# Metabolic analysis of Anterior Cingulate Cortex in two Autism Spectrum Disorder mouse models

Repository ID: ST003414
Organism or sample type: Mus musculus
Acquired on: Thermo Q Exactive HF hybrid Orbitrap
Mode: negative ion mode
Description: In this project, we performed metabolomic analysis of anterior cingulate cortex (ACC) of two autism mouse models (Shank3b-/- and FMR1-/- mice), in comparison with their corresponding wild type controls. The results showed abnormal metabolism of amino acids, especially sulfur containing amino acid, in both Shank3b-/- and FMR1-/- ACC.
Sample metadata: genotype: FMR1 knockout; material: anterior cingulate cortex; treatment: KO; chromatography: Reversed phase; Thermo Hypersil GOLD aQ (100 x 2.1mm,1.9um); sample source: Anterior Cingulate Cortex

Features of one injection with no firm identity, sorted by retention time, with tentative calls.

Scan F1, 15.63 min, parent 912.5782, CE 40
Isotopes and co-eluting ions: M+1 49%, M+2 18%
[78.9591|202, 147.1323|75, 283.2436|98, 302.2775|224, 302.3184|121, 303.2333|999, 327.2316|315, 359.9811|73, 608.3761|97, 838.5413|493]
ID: Likely the lipid PC 42:10 (C50H80NO8P, [M+CH3COO]-).
Assigned peaks: 838.5413 C49H77NO8P- | 327.2316 C15H36O5P- | 303.2333 C20H31O2- | 283.2436 C21H31- | 78.9591 O3P-

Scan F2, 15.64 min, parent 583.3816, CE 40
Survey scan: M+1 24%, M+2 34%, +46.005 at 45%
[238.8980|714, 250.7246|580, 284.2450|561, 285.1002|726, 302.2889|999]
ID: Ion formula probably C28H57NO9P-. What was isolated is the M+1 isotope of that ion.

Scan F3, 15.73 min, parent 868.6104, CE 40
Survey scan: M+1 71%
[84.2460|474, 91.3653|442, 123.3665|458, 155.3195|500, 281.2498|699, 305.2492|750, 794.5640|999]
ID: The ion is C48H87NO10P-.

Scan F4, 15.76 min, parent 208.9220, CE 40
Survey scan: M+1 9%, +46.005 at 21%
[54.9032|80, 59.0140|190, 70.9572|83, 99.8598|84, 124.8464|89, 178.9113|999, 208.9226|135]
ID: Reads as inorganic or metal-containing ion.

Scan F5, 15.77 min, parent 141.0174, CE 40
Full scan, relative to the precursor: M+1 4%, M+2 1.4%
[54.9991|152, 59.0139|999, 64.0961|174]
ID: Ion formula probably C4H4F3O2-.
Assigned peaks: 59.0139 C2H3O2- | 54.9991 C3F-
Possible structures for C4H5F3O2 [M-H]- (probability): CCOC(=O)C(F)(F)F (22%) | something else (78%)

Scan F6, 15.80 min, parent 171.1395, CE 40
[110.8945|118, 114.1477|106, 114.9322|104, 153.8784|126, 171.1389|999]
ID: The ion is C10H19O2-. The spectrum may be mixed.

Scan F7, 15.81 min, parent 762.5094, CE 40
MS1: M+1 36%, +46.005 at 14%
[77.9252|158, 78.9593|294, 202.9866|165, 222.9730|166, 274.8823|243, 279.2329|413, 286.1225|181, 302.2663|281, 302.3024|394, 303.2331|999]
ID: Likely the lipid PE 38:6 (C43H74NO8P, [M-H]-).
Assigned peaks: 303.2331 C20H31O2- | 286.1225 C13H21NO4P- | 279.2329 C18H31O2- | 78.9593 O3P-

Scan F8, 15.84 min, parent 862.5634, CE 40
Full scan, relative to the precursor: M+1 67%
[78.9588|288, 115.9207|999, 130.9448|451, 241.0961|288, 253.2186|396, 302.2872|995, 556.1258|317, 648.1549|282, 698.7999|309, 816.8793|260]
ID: Ion formula probably C48H81NO10P-. This scan alone may not settle the call. Some main peaks are unassigned, so the spectrum may be mixed.

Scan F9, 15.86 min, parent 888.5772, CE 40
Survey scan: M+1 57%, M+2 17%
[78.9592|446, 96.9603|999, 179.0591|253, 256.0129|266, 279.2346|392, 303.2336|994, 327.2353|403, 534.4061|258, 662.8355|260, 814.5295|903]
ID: The ion is C50H83NO10P-. Class: Glycerophospholipids. This scan alone may not settle the call.
Assigned peaks: 303.2336 C20H31O2- | 279.2346 C18H31O2- | 179.0591 C9H9NO3-• | 78.9592 O3P-

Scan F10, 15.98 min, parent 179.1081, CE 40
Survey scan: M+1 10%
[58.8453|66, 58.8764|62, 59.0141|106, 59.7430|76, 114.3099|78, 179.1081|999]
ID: Ion formula probably C11H15O2-. This scan alone may not settle the call.

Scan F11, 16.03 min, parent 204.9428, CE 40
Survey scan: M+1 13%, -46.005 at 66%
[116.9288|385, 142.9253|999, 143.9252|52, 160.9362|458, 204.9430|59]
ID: Reads as inorganic or metal-containing ion.

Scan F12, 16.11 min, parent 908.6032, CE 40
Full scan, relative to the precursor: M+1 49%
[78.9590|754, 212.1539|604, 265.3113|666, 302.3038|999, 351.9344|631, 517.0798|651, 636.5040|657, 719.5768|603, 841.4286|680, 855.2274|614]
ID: The ion is C50H87NO11P-. This scan alone may not settle the call. Some main peaks are unassigned, so the spectrum may be mixed.

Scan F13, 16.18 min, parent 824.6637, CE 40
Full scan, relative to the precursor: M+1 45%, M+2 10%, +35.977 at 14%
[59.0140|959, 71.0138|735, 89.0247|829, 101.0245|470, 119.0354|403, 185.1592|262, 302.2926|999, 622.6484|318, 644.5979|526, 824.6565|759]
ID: No annotation.

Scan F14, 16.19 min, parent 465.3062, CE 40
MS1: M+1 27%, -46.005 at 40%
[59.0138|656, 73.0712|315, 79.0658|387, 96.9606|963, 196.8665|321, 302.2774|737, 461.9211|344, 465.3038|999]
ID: The ion is C27H45O4S-.

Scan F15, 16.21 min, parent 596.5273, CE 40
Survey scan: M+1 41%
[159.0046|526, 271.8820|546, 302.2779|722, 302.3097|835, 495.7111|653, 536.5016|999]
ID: Ion formula probably C36H70NO5-. Some main peaks are unassigned, so the spectrum may be mixed.

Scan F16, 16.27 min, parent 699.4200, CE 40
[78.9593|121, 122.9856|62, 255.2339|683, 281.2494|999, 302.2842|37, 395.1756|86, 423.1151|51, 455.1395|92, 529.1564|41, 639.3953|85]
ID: Candidate ion formulas, none certain: C37H65O8P2- (score 0.33, explains 74%). The spectrum may be mixed.

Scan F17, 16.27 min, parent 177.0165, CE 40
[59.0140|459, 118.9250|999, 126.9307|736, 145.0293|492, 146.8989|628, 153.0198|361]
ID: Reads as inorganic or metal-containing ion. The spectrum may be mixed.

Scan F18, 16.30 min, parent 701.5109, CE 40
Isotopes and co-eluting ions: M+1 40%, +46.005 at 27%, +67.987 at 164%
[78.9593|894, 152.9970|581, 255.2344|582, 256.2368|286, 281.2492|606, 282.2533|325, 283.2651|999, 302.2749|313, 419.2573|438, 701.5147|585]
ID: Likely the lipid PA 36:1 (C39H75O8P, [M-H]-).
Assigned peaks: 701.5147 precursor | 419.2573 C21H40O6P- | 283.2651 C18H35O2- | 281.2492 C18H33O2- | 255.2344 C16H31O2- | 152.9970 C3H6O5P- | 78.9593 O3P-

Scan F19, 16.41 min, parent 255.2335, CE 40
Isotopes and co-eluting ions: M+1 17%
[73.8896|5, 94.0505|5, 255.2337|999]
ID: Ion formula probably C16H31O2-. This scan alone may not settle the call.

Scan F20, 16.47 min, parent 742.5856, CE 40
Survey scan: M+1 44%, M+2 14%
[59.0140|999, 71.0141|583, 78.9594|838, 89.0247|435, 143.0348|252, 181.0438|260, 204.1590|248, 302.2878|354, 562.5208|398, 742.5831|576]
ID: Ion C42H80NO9-, likely [M-H]- of C42H81NO9; structure open.
Assigned peaks: 742.5831 precursor | 562.5208 C36H68NO3- | 143.0348 C6H7O4- | 89.0247 C3H5O3- | 71.0141 C3H3O2- | 59.0140 C2H3O2-

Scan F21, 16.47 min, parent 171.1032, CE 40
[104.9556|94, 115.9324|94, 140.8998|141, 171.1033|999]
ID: Ion formula probably C9H15O3-. The spectrum may be mixed.

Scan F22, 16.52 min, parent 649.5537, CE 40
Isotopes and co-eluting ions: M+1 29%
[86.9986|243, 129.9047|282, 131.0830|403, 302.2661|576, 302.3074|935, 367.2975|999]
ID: Tentatively CCCCCCCCC=CCCCCCCCC(=O)OC(CCCCCCCC)CCCCCCC(=O)NC(CCCN)C(=O)O or a related isomer (C39H74N2O5, [M-H]-). Class: Carboxylic acids and derivatives.
Assigned peaks: 367.2975 C21H39N2O3- | 302.3074 C18H40NO2- | 131.0830 C5H11N2O2-
Possible structures for C39H74N2O5 [M-H]- (probability): CCCCCCCCC=CCCCCCCCC(=O)OC(CCCCCCCC)CCCCCCC(=O)NC(CCCN)C(=O)O (34%) | CCCCCCCCC=CCCCCCCCC(=O)OC(CCCCCCCCCCCCC)CC(=O)NC(CCCN)C(=O)O (in silico) (4%) | CCCCCCC=CCCCCCCCC(=O)OC(CCCCCCCCC)CCCCCCCC(=O)NC(CCCN)C(=O)O (4%) | something else (58%)

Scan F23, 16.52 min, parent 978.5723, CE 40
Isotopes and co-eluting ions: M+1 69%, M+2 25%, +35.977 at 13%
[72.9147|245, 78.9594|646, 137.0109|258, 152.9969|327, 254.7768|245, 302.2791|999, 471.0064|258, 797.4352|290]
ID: Ion formula probably C50H84F3NO12P-. Another ion of the same compound would help confirm this.
Assigned peaks: 78.9594 O3P-

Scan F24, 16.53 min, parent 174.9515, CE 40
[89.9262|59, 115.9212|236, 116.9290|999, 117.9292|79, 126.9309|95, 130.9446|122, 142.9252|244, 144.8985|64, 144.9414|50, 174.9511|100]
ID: Reads as inorganic or metal-containing ion. The spectrum may be mixed.

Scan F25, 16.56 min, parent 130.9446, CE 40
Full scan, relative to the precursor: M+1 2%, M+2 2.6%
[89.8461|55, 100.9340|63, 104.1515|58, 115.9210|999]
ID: Reads as inorganic or metal-containing ion.

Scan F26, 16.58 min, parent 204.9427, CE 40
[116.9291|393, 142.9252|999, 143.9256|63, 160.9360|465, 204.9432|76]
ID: Reads as inorganic or metal-containing ion. The spectrum may be mixed.

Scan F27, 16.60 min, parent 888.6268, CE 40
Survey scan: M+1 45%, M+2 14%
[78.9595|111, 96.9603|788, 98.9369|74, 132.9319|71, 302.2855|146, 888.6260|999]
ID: Tentatively the lipid SHexCer 42:2;O2 (C48H91NO11S, [M-H]-).
Assigned peaks: 888.6260 precursor | 302.2855 C21H36N- | 96.9603 HO4S-

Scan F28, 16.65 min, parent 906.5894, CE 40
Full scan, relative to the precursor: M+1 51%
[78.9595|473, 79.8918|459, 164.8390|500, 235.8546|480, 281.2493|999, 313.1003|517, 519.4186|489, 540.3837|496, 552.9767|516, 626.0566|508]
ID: Ion formula probably C50H85NO11P-.
Assigned peaks: 540.3837 C30H55NO5P- | 519.4186 C29H60O5P- | 313.1003 C18H18O3P- | 281.2493 C18H33O2- | 78.9595 O3P-
Possible structures for C49H84NO9P [M+HCOO]- (probability): CCC=CCC=CCC=CCC=CCC=CCC=CCCC(=O)NCCOP(=O)(O)OCC(COC(=O)CCC)OC(=O)CCCCCCCCCCCCCCCCC (11%) | something else (89%)

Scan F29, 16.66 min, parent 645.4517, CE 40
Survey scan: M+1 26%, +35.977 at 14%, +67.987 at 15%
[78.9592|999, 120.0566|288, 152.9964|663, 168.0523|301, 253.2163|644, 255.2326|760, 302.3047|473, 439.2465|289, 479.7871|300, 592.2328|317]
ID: Likely the lipid PA 32:1 (C35H67O8P, [M-H]-).

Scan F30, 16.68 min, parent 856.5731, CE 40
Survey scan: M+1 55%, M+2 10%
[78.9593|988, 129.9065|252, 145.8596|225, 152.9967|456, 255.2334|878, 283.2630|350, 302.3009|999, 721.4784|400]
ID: Ion formula probably C46H83NO11P-. This scan alone may not settle the call.
Assigned peaks: 255.2334 C16H31O2- | 152.9967 C3H6O5P- | 78.9593 O3P-

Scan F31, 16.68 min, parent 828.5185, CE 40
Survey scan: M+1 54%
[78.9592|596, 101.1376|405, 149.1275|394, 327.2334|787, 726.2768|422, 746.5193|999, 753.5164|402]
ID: Ion formula probably C45H76NNaO9P-. Another ion of the same compound would help confirm this.

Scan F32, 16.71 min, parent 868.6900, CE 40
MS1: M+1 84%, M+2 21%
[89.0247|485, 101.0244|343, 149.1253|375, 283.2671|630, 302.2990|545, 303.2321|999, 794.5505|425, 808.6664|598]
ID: Ion formula probably C50H94NO10-.

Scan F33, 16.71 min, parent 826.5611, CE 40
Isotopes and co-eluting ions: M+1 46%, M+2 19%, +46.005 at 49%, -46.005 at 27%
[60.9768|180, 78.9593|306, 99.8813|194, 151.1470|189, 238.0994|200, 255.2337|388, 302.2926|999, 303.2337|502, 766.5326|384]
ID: Ion formula probably C45H81NO10P-.

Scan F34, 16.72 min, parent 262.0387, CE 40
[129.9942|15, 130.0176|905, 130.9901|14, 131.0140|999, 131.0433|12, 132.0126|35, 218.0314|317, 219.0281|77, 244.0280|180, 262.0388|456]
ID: Reads as metal adduct ion.
